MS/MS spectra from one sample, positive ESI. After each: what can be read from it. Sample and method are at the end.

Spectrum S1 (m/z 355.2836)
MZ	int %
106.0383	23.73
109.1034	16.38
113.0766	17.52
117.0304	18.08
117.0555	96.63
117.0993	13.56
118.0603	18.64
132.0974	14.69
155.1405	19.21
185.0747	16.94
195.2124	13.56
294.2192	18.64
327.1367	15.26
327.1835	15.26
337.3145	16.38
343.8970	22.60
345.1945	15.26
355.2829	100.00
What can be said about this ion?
Ion formula probably C21H39O4+. Some main peaks are unassigned, so the spectrum may be mixed. RT 6.5 min.

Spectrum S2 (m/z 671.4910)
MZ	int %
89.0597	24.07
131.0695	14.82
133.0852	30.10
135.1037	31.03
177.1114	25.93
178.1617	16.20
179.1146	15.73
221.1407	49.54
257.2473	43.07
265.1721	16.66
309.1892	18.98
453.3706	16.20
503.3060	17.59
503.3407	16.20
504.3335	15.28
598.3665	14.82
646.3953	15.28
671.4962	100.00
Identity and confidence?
Ion formula probably C34H71O12+. A better scan would help confirm this. RT 6.6 min.
Peak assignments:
- 89.0597 = C4H9O2+
- 131.0695 = C6H11O3+
- 133.0852 = C6H13O3+
- 177.1114 = C8H17O4+
- 221.1407 = C10H21O5+
- 257.2473 = C16H33O2+
- 309.1892 = C14H29O7+
- 503.3060 = C22H47O12+ (C12H24 lost)
- 671.4962 = precursor
Candidates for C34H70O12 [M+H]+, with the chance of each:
- 0.24 CCCCCCCCCCCCOCCOCCOCCOCCOCCOCCOCCOCCOCCOCCOCCO
- 0.76 not listed

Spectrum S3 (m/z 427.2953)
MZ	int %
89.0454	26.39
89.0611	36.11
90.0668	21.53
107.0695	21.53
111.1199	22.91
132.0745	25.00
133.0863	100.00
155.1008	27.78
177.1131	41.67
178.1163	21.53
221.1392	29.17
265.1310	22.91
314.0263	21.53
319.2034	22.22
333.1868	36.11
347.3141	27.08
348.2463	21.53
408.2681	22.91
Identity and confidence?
Fragments with one fitting formula: 107.0695 C4H11O3+, 89.0611 C4H9O2+. Possible markers: 89.0611 (polyethylene glycol unit). No confident formula. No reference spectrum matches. RT 7.2 min.

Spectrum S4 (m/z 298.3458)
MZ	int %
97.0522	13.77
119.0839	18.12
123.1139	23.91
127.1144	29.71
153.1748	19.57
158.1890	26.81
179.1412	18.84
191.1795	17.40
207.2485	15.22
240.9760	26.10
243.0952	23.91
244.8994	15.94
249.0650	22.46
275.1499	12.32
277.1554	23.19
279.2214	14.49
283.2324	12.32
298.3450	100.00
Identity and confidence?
Ion formula probably C20H44N+. Some main peaks are unassigned, so the spectrum may be mixed. RT 6.1 min.

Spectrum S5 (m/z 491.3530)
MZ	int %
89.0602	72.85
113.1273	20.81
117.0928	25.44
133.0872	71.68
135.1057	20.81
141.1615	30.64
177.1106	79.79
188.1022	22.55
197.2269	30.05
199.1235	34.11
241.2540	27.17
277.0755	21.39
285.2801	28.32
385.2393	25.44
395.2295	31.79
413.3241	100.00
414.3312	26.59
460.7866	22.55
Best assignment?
Fragments with one fitting formula: 117.0928 C6H13O2+, 89.0602 C4H9O2+. Possible markers: 89.0602 (polyethylene glycol unit). No confident formula. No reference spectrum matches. RT 7.1 min.

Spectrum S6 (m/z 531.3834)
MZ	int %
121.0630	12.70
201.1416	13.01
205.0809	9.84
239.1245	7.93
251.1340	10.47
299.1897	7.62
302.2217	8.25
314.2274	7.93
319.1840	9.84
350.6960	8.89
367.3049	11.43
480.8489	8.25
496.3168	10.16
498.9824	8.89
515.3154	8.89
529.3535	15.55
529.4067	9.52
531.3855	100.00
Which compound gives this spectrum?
Ion formula probably C27H56NaO8+. Another ion of the same compound would help confirm this. RT 6.7 min.

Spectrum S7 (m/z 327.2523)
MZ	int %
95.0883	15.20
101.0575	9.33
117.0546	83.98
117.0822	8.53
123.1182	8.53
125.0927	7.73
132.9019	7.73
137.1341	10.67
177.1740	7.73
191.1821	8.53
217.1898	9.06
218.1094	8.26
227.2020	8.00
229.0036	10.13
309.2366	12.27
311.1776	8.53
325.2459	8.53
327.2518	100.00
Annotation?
Ion formula probably C19H35O4+. RT 5.9 min.
Peak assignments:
- 117.0546 = C5H9O3+
- 123.1182 = C9H15+
- 137.1341 = C10H17+ (C9H18O4 lost)
- 227.2020 = C14H27O2+ (C5H8O2 lost)
- 327.2518 = precursor

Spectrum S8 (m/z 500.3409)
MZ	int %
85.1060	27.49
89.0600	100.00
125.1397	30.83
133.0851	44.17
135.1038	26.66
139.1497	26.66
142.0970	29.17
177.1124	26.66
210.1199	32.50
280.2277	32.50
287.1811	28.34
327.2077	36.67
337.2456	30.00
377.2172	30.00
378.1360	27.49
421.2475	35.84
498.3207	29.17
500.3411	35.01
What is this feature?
Fragments with one fitting formula: 139.1497 C10H19+, 89.0600 C4H9O2+. Possible markers: 89.0600 (polyethylene glycol unit). No confident formula. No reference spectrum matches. RT 7.4 min.

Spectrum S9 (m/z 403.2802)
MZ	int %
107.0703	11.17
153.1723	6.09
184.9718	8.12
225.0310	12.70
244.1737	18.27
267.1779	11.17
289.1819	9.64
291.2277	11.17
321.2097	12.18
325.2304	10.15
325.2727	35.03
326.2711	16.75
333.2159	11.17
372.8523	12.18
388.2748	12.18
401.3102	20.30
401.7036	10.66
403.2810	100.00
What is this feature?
Ion formula probably C23H40NaO4+. Another ion of the same compound would help confirm this. RT 7.0 min.

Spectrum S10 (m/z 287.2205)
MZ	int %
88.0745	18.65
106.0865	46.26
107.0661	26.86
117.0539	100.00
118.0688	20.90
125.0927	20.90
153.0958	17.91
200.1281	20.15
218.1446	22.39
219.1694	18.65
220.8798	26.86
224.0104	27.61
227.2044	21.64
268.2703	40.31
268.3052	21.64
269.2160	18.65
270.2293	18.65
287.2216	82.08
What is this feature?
Fragments with one fitting formula: 117.0539 C5H9O3+. No confident formula. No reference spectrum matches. RT 5.2 min.

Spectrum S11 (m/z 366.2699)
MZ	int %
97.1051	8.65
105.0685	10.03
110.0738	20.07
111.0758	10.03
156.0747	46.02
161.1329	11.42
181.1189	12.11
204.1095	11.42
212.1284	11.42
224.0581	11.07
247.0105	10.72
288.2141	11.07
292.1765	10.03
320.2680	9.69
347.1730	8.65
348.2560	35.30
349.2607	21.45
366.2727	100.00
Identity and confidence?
Precursor loses CH2O2 to 320.2680. No confident formula. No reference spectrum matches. RT 5.0 min.

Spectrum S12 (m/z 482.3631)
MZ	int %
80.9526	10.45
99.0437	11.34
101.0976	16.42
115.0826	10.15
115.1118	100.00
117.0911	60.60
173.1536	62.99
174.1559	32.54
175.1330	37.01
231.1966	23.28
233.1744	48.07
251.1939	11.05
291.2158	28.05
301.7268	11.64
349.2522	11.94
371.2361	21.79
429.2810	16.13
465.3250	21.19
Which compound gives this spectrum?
No confident formula. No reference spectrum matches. RT 7.9 min.

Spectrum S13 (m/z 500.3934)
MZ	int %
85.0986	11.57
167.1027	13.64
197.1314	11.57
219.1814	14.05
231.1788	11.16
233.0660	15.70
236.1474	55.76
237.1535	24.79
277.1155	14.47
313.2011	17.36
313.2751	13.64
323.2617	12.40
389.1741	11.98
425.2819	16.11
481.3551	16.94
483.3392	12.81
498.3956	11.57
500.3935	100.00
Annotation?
Ion formula probably C28H54NO6+. RT 6.3 min.

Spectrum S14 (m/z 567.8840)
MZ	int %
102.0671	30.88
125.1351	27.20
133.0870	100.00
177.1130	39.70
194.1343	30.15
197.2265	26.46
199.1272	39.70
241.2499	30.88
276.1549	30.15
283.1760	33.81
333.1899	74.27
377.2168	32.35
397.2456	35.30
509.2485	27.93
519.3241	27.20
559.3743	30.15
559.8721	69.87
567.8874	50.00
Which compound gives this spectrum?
No confident formula. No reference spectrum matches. RT 7.1 min.

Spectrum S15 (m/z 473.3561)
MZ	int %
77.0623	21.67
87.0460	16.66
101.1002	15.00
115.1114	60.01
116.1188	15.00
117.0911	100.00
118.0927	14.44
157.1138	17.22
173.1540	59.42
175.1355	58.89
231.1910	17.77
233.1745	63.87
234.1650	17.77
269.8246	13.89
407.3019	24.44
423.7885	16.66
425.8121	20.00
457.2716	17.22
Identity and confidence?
Fragments with one fitting formula: 116.1188 C5H14N3+, 87.0460 C4H7O2+. No confident formula. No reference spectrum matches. RT 8.0 min.

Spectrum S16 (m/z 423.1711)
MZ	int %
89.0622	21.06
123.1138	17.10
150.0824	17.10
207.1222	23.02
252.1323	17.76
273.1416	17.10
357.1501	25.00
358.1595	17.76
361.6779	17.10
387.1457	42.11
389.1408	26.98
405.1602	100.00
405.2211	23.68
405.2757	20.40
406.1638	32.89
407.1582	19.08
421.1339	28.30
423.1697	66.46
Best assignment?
Precursor loses H2O to 405.1602. No confident formula. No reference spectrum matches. RT 5.9 min.

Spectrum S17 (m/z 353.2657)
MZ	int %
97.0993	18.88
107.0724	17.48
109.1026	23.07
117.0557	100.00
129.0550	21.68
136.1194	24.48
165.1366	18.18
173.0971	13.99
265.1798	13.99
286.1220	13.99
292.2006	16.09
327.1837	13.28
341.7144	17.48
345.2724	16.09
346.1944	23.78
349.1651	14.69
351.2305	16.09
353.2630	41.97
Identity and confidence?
Fragments with one fitting formula: 109.1026 C8H13+. Tentative formulas, best first: C21H37O4+ 0.12. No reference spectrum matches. RT 6.3 min.

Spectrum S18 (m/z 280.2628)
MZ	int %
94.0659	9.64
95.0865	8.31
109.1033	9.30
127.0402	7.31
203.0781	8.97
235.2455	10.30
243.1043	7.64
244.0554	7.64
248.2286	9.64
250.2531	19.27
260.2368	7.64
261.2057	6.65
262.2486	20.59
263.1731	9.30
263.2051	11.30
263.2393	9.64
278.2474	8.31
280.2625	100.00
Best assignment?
Ion formula probably C18H34NO+. May be an in-source fragment. RT 4.8 min.

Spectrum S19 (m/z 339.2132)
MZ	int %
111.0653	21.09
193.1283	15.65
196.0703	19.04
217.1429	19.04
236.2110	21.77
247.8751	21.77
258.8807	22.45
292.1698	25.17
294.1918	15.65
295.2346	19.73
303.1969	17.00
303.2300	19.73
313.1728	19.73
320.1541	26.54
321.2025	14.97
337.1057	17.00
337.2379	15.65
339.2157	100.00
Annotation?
Precursor loses H2O to 321.2025, CH3NO to 294.1918. No confident formula. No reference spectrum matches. RT 5.2 min.

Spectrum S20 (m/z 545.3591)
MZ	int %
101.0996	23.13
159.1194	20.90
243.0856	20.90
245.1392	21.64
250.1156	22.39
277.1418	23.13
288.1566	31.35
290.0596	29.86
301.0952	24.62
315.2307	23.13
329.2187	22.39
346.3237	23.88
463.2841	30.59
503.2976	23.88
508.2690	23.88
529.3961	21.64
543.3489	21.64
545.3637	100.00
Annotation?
Ion formula probably C27H54NaO9+. Another ion of the same compound would help confirm this. RT 5.7 min.

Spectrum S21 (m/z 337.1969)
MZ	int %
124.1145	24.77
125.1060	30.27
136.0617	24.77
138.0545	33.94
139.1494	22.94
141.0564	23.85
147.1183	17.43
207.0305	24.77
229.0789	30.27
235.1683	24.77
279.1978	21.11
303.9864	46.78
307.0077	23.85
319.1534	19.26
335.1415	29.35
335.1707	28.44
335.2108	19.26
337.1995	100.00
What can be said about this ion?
Fragments with one fitting formula: 139.1494 C10H19+. No confident formula. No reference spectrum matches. RT 5.0 min.

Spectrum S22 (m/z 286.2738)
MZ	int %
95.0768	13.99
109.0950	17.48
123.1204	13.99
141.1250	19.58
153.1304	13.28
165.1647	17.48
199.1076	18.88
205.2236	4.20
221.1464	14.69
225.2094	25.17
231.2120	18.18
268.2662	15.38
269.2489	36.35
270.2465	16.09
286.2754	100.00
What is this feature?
Ion formula probably C17H36NO2+. RT 6.4 min.

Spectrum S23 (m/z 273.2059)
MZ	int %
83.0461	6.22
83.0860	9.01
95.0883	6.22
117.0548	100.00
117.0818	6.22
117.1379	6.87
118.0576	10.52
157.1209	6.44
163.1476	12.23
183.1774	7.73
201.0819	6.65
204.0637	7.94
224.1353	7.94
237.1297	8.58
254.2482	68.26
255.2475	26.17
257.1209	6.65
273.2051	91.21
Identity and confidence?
Fragments with one fitting formula: 117.1379 C6H17N2+, 83.0860 C6H11+. No confident formula. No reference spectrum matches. RT 4.9 min.

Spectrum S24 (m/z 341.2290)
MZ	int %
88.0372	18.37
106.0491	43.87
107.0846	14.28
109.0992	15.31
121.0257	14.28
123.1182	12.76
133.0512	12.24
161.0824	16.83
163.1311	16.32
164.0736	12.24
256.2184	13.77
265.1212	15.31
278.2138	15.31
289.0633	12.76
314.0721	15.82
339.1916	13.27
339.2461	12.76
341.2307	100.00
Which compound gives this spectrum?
Fragments with one fitting formula: 163.1311 C8H19O3+, 123.1182 C9H15+, 106.0491 C3H8NO3+. No confident formula. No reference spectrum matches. RT 5.5 min.

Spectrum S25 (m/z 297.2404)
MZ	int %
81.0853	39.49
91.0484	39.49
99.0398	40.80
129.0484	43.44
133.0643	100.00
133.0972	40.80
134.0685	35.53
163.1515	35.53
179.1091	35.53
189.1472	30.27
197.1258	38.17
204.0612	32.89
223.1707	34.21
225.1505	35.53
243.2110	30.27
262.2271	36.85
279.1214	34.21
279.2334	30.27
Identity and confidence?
Precursor loses 3 H2O to 243.2110. No confident formula. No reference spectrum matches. RT 4.9 min.

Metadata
Source: Homo sapiens
Instrument: maXis
Study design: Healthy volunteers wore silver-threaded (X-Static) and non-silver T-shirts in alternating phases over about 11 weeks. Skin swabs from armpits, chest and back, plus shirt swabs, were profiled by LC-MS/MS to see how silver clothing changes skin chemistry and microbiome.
This injection: time: Week 8; material: skin swab, chest; method: reverse phase C18, positive ESI, Maxis Impact II; clinical group: healthy
Data set: Lululemon clothes study
Keywords: clothes, beauty
Accession: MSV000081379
